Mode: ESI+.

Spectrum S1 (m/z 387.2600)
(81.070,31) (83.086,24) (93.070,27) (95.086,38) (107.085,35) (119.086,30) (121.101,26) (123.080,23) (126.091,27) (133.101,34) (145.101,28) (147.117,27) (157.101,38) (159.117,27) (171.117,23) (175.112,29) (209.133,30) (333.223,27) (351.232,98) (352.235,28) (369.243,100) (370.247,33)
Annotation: Best ion formula, uncertain: C18H35N4O5+. The call may need more than this one scan. RT 195 s.
Annotated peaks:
m/z 209.133 C16H17+ (loss of C2H18N4O5)
m/z 175.112 C12H15O+
m/z 171.117 C13H15+
m/z 159.117 C12H15+
m/z 157.101 C12H13+
m/z 147.117 C11H15+
m/z 145.101 C11H13+
m/z 133.101 C10H13+
m/z 126.091 C7H12NO+
m/z 123.080 C8H11O+
m/z 119.086 C9H11+
m/z 107.085 C8H11+
m/z 95.086 C7H11+
m/z 93.070 C7H9+
m/z 83.086 C6H11+
m/z 81.070 C6H9+

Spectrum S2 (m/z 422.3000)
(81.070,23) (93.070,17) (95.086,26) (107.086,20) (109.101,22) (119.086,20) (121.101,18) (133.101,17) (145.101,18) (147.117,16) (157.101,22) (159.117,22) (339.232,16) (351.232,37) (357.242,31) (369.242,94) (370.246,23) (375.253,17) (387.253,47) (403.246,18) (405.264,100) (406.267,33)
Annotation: Low-mass fragments fit 159.117 C12H15+, 157.101 C12H13+, 147.117 C11H15+, 145.101 C11H13+, 133.101 C10H13+, 119.086 C9H11+, 109.101 C8H13+, 107.086 C8H11+, 95.086 C7H11+, 93.070 C7H9+, 81.070 C6H9+. Candidate ion formulas, none certain: C23H40N3O4+ 0.19. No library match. RT 233 s.

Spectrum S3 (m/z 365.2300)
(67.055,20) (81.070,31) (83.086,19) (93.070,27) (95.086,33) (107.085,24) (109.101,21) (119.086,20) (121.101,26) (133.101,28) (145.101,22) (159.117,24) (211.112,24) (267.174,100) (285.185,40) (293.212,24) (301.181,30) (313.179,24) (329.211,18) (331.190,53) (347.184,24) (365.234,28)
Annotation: Best ion formula, uncertain: C21H33O5+. RT 196 s.
Candidates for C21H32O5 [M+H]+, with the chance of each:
3a,11b,21-Trihydroxy-20-oxo-5b-pregnan-18-al, CC12CCC(O)CC1CCC1C2C(O)CC2(C=O)C(C(=O)CO)CCC12 0.06
Tetrahydrocortisone, CC12CCC(O)CC1CCC1C2C(=O)CC2(C)C1CCC2(O)C(=O)CO 0.06
something else 0.88
Annotated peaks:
m/z 365.234 C21H33O5+ (precursor)
m/z 331.190 C20H27O4+ (loss of CH6O)
m/z 329.211 C21H29O3+ (loss of 2 H2O)
m/z 313.179 C20H25O3+ (loss of CH8O2)
m/z 301.181 C19H25O3+ (loss of C2H8O2)
m/z 293.212 C18H29O3+ (loss of C3H4O2)
m/z 285.185 C19H25O2+ (loss of C2H8O3)
m/z 267.174 C19H23O+ (loss of C2H10O4)
m/z 159.117 C12H15+
m/z 145.101 C11H13+
m/z 133.101 C10H13+
m/z 119.086 C9H11+
m/z 109.101 C8H13+
m/z 107.085 C8H11+
m/z 95.086 C7H11+
m/z 93.070 C7H9+
m/z 83.086 C6H11+
m/z 81.070 C6H9+
m/z 67.055 C5H7+

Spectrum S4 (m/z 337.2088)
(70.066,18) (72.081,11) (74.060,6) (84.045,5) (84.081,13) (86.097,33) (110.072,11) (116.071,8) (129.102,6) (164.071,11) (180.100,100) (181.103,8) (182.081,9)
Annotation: Low-mass fragments fit 116.071 C5H10NO2+, 86.097 C5H12N+, 84.081 C5H10N+, 84.045 C4H6NO+, 74.060 C3H8NO+, 72.081 C4H10N+, 70.066 C4H8N+. Formula: undetermined. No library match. RT 113 s.

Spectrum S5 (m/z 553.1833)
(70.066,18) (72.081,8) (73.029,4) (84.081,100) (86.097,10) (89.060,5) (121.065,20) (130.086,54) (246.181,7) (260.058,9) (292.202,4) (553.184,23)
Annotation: Low-mass fragments fit 86.097 C5H12N+, 84.081 C5H10N+, 72.081 C4H10N+, 70.066 C4H8N+. Formula: undetermined. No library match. RT 129 s.

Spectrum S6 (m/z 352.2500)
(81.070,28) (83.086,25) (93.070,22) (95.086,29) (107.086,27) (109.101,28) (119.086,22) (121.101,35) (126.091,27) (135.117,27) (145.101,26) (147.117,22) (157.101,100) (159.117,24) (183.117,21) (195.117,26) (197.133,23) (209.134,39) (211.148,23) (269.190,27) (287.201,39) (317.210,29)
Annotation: Best ion formula, uncertain: C20H34NO4+. RT 196 s.
Annotated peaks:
m/z 317.210 C20H29O3+ (loss of H2O + NH3)
m/z 287.201 C19H27O2+ (loss of CH7NO2)
m/z 269.190 C19H25O+ (loss of CH9NO3)
m/z 183.117 C14H15+ (loss of C6H19NO4)
m/z 159.117 C12H15+ (loss of C8H19NO4)
m/z 157.101 C12H13+ (loss of C8H21NO4)
m/z 147.117 C11H15+
m/z 145.101 C11H13+
m/z 135.117 C10H15+
m/z 119.086 C9H11+
m/z 109.101 C8H13+
m/z 107.086 C8H11+
m/z 95.086 C7H11+
m/z 93.070 C7H9+
m/z 83.086 C6H11+
m/z 81.070 C6H9+

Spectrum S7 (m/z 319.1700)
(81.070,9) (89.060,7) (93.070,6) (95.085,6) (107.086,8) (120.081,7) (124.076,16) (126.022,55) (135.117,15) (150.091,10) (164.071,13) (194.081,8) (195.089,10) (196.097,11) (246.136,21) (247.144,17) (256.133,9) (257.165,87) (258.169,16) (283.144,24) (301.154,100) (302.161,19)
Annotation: Low-mass fragments fit 135.117 C10H15+, 120.081 C8H10N+, 107.086 C8H11+, 95.085 C7H11+, 93.070 C7H9+, 89.060 C4H9O2+, 81.070 C6H9+. Formula: undetermined. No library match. RT 159 s.

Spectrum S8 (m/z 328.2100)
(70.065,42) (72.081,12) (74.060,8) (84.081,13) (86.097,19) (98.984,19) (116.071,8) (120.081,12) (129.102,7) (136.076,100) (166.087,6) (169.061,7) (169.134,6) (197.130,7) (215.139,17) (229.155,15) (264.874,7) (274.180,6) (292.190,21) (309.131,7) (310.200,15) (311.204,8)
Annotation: Neutral losses: H2O to 310.200, 2 H2O to 292.190. Low-mass fragments fit 120.081 C8H10N+, 116.071 C5H10NO2+, 86.097 C5H12N+, 84.081 C5H10N+, 74.060 C3H8NO+, 72.081 C4H10N+, 70.065 C4H8N+. Candidate ion formulas, none certain: C15H31NNaO5+ 0.11. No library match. RT 122 s.

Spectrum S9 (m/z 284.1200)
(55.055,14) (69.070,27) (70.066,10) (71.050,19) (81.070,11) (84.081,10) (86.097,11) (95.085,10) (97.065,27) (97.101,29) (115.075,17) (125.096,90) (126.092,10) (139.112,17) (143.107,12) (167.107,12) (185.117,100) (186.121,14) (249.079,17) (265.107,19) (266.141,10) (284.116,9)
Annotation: Low-mass fragments fit 86.097 C5H12N+, 84.081 C5H10N+, 81.070 C6H9+, 70.066 C4H8N+, 69.070 C5H9+, 55.055 C4H7+. Formula: undetermined. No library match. RT 120 s.

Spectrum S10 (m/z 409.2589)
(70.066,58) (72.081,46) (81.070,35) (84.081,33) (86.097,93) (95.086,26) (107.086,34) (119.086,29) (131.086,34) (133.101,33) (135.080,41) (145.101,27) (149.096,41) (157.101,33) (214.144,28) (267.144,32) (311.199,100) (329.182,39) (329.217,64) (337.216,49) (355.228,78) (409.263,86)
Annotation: Neutral losses: 3 H2O to 355.228. Low-mass fragments fit 157.101 C12H13+, 145.101 C11H13+, 133.101 C10H13+, 131.086 C10H11+, 119.086 C9H11+, 107.086 C8H11+, 95.086 C7H11+, 86.097 C5H12N+, 84.081 C5H10N+, 81.070 C6H9+, 72.081 C4H10N+, 70.066 C4H8N+. Candidate ion formulas, none certain: C24H33N4O2+ 0.10. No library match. RT 132 s.

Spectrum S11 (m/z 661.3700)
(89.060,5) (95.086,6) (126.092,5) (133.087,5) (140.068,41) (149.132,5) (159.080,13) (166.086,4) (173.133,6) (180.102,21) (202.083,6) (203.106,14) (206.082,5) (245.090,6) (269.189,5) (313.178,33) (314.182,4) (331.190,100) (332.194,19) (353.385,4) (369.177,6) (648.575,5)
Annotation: Ion formula C40H53O8+; adduct and structure open. This scan alone may not settle the call. RT 241 s.
Annotated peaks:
m/z 331.190 C20H27O4+
m/z 313.178 C20H25O3+
m/z 269.189 C19H25O+
m/z 203.106 C13H15O2+
m/z 173.133 C13H17+
m/z 159.080 C11H11O+
m/z 149.132 C11H17+
m/z 95.086 C7H11+

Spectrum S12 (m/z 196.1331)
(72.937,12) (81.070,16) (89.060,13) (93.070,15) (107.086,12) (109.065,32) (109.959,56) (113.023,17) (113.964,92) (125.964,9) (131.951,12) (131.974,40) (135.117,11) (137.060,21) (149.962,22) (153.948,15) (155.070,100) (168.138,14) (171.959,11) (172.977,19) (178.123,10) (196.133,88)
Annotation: Ion formula C11H18NO2+; adduct and structure open. Some main peaks are unassigned, so the spectrum may be mixed. RT 130 s.

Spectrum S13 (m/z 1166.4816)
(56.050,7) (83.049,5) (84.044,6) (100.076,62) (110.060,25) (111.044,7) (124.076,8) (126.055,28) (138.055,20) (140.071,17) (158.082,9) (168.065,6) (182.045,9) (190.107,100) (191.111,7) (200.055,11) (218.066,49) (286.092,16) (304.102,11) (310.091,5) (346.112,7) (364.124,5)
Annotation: Low-mass fragments fit 158.082 C7H12NO3+, 84.044 C4H6NO+, 56.050 C3H6N+. Formula: undetermined. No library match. RT 112 s.

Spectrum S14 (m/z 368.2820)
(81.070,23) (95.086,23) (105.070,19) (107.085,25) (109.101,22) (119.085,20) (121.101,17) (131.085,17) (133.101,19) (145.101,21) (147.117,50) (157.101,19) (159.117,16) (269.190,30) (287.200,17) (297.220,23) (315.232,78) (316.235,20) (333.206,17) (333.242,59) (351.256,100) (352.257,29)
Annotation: Neutral losses: NH3 to 351.256. Low-mass fragments fit 159.117 C12H15+, 157.101 C12H13+, 147.117 C11H15+, 145.101 C11H13+, 133.101 C10H13+, 131.085 C10H11+, 119.085 C9H11+, 109.101 C8H13+, 107.085 C8H11+, 105.070 C8H9+, 95.086 C7H11+, 81.070 C6H9+. Formula: undetermined. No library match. RT 225 s.

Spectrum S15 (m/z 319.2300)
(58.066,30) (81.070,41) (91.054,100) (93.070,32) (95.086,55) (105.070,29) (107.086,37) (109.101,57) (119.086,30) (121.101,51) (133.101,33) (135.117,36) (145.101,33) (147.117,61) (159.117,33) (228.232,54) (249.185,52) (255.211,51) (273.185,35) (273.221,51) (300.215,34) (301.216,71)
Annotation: Low-mass fragments fit 119.086 C9H11+, 109.101 C8H13+, 107.086 C8H11+, 105.070 C8H9+, 95.086 C7H11+, 93.070 C7H9+, 91.054 C7H7+, 81.070 C6H9+, 58.066 C3H8N+. Formula: undetermined. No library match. RT 231 s.

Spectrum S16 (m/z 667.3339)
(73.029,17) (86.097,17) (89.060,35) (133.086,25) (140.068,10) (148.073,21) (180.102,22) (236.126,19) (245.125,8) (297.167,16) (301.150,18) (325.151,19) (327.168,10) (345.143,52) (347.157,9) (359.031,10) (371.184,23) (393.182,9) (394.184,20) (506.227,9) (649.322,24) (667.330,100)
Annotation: C33H48N4NaO9+; most likely C33H48N4O9 as [M+Na]+. No structure assigned. RT 192 s.
Annotated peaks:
m/z 667.330 C33H48N4NaO9+ (precursor)
m/z 649.322 C33H46N4NaO8+ (loss of H2O)
m/z 180.102 C10H14NO2+
m/z 148.073 C7H11NNaO+
m/z 140.068 C5H11NNaO2+
m/z 86.097 C5H12N+
m/z 73.029 C3H5O2+

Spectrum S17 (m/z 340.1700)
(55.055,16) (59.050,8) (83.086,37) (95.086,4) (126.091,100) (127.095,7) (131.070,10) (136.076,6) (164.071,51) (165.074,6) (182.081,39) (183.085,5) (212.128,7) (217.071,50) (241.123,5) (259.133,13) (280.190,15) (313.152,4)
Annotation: Low-mass fragments fit 83.086 C6H11+, 59.050 C3H7O+, 55.055 C4H7+. Formula: undetermined. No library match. RT 179 s.

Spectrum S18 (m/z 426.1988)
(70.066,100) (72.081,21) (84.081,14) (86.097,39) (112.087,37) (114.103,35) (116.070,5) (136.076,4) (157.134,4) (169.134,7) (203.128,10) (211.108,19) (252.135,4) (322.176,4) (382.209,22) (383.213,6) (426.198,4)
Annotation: Neutral losses: CO2 to 382.209. Low-mass fragments fit 86.097 C5H12N+, 84.081 C5H10N+, 72.081 C4H10N+, 70.066 C4H8N+. Formula: undetermined. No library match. RT 117 s.

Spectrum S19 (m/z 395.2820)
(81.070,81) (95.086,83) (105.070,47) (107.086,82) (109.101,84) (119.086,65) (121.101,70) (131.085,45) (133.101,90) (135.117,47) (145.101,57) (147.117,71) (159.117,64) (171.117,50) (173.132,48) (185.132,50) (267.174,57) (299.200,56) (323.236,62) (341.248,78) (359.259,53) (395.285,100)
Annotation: Best ion formula, uncertain: C23H39O5+. Another ion of the same compound would help confirm this. RT 207 s.
Annotated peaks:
m/z 359.259 C23H35O3+ (loss of 2 H2O)
m/z 341.248 C23H33O2+ (loss of 3 H2O)
m/z 323.236 C23H31O+ (loss of H8O4)
m/z 299.200 C20H27O2+ (loss of C3H12O3)
m/z 185.132 C14H17+
m/z 173.132 C13H17+
m/z 171.117 C13H15+
m/z 159.117 C12H15+
m/z 147.117 C11H15+
m/z 145.101 C11H13+
m/z 135.117 C10H15+
m/z 133.101 C10H13+
m/z 131.085 C10H11+
m/z 119.086 C9H11+
m/z 109.101 C8H13+
m/z 107.086 C8H11+
m/z 105.070 C8H9+
m/z 95.086 C7H11+
m/z 81.070 C6H9+

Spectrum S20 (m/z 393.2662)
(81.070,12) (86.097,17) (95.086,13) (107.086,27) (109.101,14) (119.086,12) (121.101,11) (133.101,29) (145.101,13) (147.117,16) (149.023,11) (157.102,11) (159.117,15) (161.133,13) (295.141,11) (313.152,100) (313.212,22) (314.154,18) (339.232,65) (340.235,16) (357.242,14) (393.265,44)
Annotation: Low-mass fragments fit 161.133 C12H17+, 159.117 C12H15+, 157.102 C12H13+, 147.117 C11H15+, 145.101 C11H13+, 133.101 C10H13+, 119.086 C9H11+, 109.101 C8H13+, 107.086 C8H11+, 95.086 C7H11+, 86.097 C5H12N+, 81.070 C6H9+. Formula: undetermined. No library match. RT 156 s.

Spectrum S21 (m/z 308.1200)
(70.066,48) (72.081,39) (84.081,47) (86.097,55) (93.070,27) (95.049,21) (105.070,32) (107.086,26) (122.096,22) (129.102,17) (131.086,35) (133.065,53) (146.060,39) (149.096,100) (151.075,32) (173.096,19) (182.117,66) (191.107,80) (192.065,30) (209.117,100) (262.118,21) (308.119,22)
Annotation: Low-mass fragments fit 122.096 C8H12N+, 107.086 C8H11+, 105.070 C8H9+, 93.070 C7H9+, 86.097 C5H12N+, 84.081 C5H10N+, 72.081 C4H10N+, 70.066 C4H8N+. Formula: undetermined. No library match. RT 110 s.

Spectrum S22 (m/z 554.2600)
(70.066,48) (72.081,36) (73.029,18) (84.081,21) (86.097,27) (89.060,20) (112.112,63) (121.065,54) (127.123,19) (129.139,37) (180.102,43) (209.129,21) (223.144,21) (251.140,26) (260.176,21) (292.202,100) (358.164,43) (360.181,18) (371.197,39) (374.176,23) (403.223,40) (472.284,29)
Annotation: Low-mass fragments fit 129.139 C7H17N2+, 127.123 C7H15N2+, 112.112 C7H14N+, 89.060 C4H9O2+, 86.097 C5H12N+, 84.081 C5H10N+, 73.029 C3H5O2+, 72.081 C4H10N+, 70.066 C4H8N+. Formula: undetermined. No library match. RT 144 s.

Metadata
Organism or sample type: Rattus norvegicus
Acquired on: Q Exactive
Material: feces
Project: ONR RatStudy
Keywords: Sleep Deprivation
